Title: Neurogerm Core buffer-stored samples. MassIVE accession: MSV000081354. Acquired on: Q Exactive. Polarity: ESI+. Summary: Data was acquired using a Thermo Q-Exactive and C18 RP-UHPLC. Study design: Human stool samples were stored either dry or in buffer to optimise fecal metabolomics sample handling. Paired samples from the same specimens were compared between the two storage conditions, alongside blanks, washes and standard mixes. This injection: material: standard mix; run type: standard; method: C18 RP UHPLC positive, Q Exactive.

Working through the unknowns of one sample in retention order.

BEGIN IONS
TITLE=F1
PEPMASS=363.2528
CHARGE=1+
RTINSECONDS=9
52.0503 5
57.0703 100 C4H9+
90.9765 12
125.1137 7
149.0234 96 C8H5O3+
END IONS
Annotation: Ion C22H35O4+, likely [M+H]+ of C22H34O4; structure open. Likely class: Benzene and substituted derivatives. (p = 0.72).
Ranked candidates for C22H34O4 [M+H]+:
- Diisoheptyl phthalate, CC(C)CCCCOC(=O)c1ccccc1C(=O)OCCCCC(C)C, p=23%
- Diheptyl phthalate, CCCCCCCOC(=O)c1ccccc1C(=O)OCCCCCCC, p=18%
- something else, p=59%

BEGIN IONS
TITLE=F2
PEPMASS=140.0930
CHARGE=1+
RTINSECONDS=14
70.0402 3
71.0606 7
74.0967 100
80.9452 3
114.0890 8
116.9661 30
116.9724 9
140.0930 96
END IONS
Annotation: Best ion formula, uncertain: C5H10N5+. A better scan would help confirm this.

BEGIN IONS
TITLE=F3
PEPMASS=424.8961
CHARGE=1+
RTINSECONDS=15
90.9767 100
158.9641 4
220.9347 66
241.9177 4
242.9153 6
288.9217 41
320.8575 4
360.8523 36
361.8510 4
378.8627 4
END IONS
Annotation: Reads as inorganic or metal-containing ion. (p = 0.80)

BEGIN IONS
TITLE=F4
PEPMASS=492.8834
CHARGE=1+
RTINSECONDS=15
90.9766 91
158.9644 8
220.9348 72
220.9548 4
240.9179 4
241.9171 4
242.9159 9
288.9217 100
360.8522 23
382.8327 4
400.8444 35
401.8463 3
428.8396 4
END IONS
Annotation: Reads as inorganic or metal-containing ion. (p = 0.80)

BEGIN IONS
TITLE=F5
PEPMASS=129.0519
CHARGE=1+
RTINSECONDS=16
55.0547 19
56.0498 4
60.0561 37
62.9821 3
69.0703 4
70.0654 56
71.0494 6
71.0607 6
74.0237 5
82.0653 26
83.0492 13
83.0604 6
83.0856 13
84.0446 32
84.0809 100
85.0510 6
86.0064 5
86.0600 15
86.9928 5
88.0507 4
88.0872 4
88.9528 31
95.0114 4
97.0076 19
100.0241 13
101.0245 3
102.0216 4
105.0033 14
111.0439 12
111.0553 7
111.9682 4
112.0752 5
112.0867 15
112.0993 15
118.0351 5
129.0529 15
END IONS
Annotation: Small ions: 84.0446 C4H6NO+, 83.0604 C4H7N2+, 71.0607 C3H7N2+.

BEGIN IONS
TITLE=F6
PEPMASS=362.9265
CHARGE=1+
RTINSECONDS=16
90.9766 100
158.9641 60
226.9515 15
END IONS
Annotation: Likely salt cluster ion: C5H5O10Na6+. (p = 0.94)

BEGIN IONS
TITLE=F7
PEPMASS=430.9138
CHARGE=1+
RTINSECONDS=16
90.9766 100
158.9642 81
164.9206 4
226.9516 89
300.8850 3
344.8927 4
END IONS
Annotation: Likely salt cluster ion: C6H6O12Na7+. (p = 0.84)

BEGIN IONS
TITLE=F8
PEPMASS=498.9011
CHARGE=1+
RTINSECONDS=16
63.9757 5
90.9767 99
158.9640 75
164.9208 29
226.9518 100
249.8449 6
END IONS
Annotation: Reads as inorganic or metal-containing ion. (p = 0.80)

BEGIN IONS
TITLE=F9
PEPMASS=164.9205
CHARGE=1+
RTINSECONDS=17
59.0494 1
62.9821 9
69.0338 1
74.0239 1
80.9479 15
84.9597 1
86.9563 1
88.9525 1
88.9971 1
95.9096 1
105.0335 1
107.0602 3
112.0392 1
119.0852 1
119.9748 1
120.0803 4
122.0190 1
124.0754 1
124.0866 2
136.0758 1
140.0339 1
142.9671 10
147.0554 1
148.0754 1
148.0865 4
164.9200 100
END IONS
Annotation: No annotation.

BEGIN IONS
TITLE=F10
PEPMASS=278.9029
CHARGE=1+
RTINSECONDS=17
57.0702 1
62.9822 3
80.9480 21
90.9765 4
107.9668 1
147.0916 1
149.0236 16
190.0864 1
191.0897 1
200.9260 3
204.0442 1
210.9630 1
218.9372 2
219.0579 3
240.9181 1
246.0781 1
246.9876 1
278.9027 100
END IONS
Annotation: Reads as inorganic or metal-containing ion. (p = 0.80)

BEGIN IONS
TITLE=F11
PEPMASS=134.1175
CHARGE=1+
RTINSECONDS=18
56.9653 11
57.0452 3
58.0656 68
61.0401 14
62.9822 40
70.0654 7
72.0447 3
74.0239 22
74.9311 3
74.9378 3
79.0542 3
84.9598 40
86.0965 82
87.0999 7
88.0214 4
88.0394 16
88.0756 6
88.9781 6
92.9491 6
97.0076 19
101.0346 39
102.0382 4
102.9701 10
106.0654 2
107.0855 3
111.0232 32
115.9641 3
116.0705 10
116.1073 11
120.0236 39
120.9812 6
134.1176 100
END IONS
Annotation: Ion C6H16NO2+, likely [M+H]+ of C6H15NO2; structure open.

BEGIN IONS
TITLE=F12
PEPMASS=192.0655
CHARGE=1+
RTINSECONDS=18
62.9821 2
96.0444 14 C5H6NO+ (loss of C5H4O2)
105.0700 2
107.9598 2
123.9643 2
124.0394 13 C6H6NO2+ (loss of C4H4O)
128.0192 2
128.9505 2
133.0648 6 C9H9O+ (loss of CHNO2)
148.0757 48 C9H10NO+ (loss of CO2)
149.0793 3
164.1072 4
192.0655 100 C10H10NO3+ (precursor)
END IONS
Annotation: Best ion formula, uncertain: C10H10NO3+. The call may need more than this one scan. (p = 0.76)

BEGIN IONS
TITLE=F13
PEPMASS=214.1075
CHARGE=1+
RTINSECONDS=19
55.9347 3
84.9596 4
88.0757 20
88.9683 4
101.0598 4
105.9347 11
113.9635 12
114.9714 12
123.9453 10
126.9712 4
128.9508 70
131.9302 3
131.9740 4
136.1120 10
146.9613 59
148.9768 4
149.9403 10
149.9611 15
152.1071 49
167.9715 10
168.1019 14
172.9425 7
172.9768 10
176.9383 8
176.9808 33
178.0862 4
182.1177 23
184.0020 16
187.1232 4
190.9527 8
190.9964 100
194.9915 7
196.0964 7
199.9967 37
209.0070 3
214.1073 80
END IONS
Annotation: Best ion formula, uncertain: C10H16NO4+. Some main peaks are unassigned, so the spectrum may be mixed.

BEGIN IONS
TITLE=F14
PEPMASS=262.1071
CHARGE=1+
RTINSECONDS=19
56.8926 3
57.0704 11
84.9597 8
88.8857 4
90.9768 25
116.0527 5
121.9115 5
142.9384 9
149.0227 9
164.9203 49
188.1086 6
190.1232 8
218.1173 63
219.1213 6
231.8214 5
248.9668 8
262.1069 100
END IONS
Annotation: Best ion formula, uncertain: C14H16NO4+.

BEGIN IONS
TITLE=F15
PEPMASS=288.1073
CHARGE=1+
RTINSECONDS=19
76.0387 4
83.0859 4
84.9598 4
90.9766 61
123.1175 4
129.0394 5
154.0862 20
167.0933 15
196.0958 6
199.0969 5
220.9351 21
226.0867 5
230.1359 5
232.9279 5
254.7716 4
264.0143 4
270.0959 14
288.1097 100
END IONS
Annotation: Losses from the precursor: H2O to 270.0959. Small ions: 123.1175 C9H15+, 83.0859 C6H11+, 76.0387 C2H6NO2+.
